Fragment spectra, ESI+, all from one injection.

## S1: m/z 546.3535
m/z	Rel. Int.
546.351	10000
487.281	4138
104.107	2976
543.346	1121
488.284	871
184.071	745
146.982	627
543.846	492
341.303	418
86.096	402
A weak lead: LPC 18:0, C26H54NO7P, [M+Na]+. It comes off at 509 s.
Peaks:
- 86.096 = C5H12N+
- 104.107 = C5H14NO+
- 146.982 = C2H5NaO4P+
- 341.303 = C21H41O3+
- 487.281 = C23H45NaO7P+ (C3H9N lost)
- 546.351 = precursor

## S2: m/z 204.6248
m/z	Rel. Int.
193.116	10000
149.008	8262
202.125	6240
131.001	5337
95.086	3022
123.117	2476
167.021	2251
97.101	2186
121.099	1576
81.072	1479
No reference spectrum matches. Formula: undetermined. It comes off at 523 s.

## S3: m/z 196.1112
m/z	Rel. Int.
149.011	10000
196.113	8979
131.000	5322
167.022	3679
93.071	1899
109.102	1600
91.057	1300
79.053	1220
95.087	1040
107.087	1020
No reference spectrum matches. Formula: undetermined. It comes off at 508 s.

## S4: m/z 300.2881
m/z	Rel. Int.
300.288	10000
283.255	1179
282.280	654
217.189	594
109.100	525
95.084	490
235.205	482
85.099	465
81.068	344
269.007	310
Tentative composition C18H38NO2+. It comes off at 533 s.

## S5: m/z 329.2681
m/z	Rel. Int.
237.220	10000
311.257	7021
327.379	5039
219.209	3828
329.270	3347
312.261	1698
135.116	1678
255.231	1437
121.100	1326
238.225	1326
Likely the lipid MG 16:1 (C19H36O4, [M+H]+). It comes off at 522 s.
Peaks:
- 135.116 = C10H15+
- 219.209 = C16H27+
- 237.220 = C16H29O+ (C3H8O3 lost)
- 255.231 = C16H31O2+ (C3H6O2 lost)
- 311.257 = C19H35O3+ (H2O lost)
- 329.270 = precursor

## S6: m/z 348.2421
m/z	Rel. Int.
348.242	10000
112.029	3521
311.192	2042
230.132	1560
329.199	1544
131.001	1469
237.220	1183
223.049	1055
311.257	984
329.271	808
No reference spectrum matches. Formula: undetermined. It comes off at 522 s.

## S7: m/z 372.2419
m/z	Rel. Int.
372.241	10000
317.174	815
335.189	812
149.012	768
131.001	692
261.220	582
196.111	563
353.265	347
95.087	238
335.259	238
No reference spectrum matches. Formula: undetermined. It comes off at 515 s.

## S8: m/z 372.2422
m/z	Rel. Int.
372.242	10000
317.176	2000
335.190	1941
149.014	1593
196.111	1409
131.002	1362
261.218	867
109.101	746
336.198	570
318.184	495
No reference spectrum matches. Formula: undetermined. Low-mass fragments fit 109.101 C8H13+. It comes off at 507 s.

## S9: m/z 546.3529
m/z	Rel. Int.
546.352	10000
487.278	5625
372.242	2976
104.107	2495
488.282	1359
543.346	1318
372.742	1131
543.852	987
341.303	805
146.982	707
A weak lead: LPC 18:0, C26H54NO7P, [M+Na]+. It comes off at 507 s.
Peaks:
- 104.107 = C5H14NO+
- 146.982 = C2H5NaO4P+
- 341.303 = C21H41O3+
- 487.278 = C23H45NaO7P+ (C3H9N lost)
- 546.352 = precursor

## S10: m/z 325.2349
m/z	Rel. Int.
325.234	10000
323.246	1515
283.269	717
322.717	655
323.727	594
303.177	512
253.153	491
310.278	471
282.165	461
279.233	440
Tentative composition C17H34NaO4+. Another ion of the same compound would help confirm this. It comes off at 512 s.

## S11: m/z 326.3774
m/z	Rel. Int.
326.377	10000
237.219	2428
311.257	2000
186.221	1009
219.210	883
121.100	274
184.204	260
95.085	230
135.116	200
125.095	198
Ion formula C22H48N+; adduct and structure open. A better scan would help confirm this. It comes off at 523 s.

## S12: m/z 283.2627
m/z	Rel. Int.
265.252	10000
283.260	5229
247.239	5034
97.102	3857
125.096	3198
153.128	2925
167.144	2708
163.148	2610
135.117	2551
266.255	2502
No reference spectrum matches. Formula: undetermined. Neutral losses: H2O to 265.252. Low-mass fragments fit 97.102 C7H13+. It comes off at 509 s.

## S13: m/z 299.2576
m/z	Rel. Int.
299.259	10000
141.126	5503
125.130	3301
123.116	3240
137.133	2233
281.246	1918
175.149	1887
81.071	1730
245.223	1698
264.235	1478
Ion formula C18H35O3+; adduct and structure open. It comes off at 526 s.

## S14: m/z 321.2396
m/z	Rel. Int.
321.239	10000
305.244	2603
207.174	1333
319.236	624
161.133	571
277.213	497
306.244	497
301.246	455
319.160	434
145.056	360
Tentative composition C18H34NaO3+. It comes off at 527 s.

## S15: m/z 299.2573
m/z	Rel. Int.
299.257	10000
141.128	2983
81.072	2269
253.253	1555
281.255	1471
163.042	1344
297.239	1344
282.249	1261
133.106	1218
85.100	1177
Ion formula C18H35O3+; adduct and structure open. It comes off at 528 s.

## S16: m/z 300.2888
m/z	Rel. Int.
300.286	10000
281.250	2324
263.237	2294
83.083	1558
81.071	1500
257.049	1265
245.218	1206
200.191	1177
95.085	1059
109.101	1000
Tentative composition C18H38NO2+. It comes off at 535 s.

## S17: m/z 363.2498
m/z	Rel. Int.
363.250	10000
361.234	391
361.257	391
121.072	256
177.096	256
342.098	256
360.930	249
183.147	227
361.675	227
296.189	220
Tentative composition C20H36NaO4+. A better scan would help confirm this. It comes off at 512 s.

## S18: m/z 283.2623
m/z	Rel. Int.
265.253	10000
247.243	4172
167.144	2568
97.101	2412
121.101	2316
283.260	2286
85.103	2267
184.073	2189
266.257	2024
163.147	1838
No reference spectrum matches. Formula: undetermined. Low-mass fragments fit 97.101 C7H13+. It comes off at 508 s.

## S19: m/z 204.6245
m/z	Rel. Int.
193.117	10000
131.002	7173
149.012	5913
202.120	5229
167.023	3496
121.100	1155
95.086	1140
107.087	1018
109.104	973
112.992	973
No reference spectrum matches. Formula: undetermined. It comes off at 524 s.

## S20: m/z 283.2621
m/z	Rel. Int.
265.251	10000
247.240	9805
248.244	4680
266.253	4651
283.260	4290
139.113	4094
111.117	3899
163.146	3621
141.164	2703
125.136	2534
Ion formula C18H35O2+; adduct and structure open. It comes off at 511 s.

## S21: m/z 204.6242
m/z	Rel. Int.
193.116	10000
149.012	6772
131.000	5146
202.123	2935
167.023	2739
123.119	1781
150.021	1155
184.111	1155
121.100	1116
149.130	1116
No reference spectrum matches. Formula: undetermined. It comes off at 519 s.

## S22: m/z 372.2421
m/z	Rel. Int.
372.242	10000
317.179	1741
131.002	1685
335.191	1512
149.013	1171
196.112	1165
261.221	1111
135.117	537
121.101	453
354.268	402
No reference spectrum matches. Formula: undetermined. Low-mass fragments fit 135.117 C10H15+, 121.101 C9H13+. It comes off at 506 s.

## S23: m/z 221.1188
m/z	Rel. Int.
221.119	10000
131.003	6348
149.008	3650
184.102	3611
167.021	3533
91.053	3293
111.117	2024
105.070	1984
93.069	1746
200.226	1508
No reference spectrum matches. Formula: undetermined. Low-mass fragments fit 111.117 C8H15+, 105.070 C8H9+. It comes off at 535 s.

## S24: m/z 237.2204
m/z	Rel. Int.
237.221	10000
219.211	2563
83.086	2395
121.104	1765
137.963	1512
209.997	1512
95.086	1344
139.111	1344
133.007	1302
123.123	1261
Ion formula C16H29O+; adduct and structure open. It comes off at 531 s.

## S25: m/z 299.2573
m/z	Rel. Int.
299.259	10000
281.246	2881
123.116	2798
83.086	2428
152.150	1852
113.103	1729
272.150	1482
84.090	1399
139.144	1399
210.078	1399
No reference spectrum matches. Ranked ion formulas (unconfirmed): C18H35O3+ (20% of fragment height). Neutral losses: H2O to 281.246. Low-mass fragments fit 123.116 C9H15+, 83.086 C6H11+. It comes off at 518 s.

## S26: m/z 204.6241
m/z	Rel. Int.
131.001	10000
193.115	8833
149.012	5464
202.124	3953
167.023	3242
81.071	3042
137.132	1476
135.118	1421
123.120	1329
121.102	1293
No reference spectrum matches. Formula: undetermined. It comes off at 520 s.

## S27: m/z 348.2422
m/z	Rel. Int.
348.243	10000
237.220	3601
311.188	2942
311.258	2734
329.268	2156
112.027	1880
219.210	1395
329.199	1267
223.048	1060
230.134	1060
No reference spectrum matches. Formula: undetermined. It comes off at 521 s.

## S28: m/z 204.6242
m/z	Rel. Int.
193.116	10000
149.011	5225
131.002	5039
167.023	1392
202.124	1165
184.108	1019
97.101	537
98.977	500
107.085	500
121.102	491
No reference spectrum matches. Formula: undetermined. It comes off at 528 s.

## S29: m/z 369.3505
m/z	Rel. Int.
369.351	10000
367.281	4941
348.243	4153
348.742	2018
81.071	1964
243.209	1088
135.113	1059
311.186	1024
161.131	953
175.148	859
Tentative composition C27H45+. A better scan would help confirm this. Some main peaks are unassigned, so the spectrum may be mixed. It comes off at 533 s.

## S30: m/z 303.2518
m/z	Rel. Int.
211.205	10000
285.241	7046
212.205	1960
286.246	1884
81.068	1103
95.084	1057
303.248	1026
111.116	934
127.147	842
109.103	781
Likely the lipid MG 14:0 (C17H34O4, [M+H]+). A better scan would help confirm this. It comes off at 512 s.
Peaks:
- 111.116 = C8H15+
- 127.147 = C9H19+
- 211.205 = C14H27O+ (C3H8O3 lost)
- 285.241 = C17H33O3+ (H2O lost)

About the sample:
Organism or sample type: Mus musculus
Mass spectrometer: maXis
Health: obese only
Extract: ethanol-water (9:1)
Strain: C57Bl/6
Time: 6 months
Method: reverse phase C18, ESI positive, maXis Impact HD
Antibiotics: none
Genotype: wild type
Material: feces
Treatment: high-fat diet
Title: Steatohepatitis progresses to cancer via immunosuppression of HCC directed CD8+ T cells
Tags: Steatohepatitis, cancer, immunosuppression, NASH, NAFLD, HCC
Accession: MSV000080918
